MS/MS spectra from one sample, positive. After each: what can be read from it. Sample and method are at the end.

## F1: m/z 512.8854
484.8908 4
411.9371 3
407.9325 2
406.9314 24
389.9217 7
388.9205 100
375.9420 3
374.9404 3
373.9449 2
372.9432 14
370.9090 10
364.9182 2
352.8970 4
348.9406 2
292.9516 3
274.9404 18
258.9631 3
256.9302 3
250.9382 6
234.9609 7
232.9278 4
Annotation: Likely inorganic or metal-containing ion. Confidence 0.80. It comes off at 74 s.

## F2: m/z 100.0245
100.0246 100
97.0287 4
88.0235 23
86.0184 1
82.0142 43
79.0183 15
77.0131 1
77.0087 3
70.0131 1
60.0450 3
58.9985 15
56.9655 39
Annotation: Mass differences fit H2O to 82.0142. Formula: undetermined. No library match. It comes off at 74 s.

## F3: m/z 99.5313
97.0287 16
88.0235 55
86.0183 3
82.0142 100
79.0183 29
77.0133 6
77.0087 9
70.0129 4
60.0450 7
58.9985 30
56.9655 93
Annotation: Formula: undetermined. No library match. It comes off at 74 s.

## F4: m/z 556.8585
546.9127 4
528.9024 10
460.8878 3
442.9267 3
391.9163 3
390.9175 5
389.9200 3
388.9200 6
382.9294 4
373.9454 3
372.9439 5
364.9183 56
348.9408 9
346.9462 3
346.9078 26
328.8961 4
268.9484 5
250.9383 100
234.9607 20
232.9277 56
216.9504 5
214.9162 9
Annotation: Likely inorganic or metal-containing ion. Confidence 0.80. It comes off at 74 s.

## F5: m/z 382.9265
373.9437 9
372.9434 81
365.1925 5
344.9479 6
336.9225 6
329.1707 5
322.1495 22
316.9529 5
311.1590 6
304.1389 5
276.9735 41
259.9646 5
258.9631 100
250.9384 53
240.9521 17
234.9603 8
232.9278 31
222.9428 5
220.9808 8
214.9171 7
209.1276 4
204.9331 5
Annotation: Likely inorganic or metal-containing ion. Confidence 0.80. It comes off at 75 s.

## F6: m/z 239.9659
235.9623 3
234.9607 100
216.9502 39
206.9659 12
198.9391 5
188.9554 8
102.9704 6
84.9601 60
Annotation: Likely inorganic or metal-containing ion. Confidence 0.80. It comes off at 75 s.

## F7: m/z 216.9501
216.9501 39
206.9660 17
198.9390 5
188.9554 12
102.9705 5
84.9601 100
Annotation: Likely inorganic or metal-containing ion. Confidence 0.80. It comes off at 75 s.

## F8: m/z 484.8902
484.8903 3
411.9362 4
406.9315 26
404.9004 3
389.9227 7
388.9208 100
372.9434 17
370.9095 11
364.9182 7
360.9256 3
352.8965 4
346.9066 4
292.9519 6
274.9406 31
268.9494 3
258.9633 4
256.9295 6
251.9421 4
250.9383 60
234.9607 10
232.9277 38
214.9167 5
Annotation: Likely inorganic or metal-containing ion. Confidence 0.80. It comes off at 75 s.

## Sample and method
Sample origin: Mus musculus
Sample metadata: treatment: high-fat diet
Study: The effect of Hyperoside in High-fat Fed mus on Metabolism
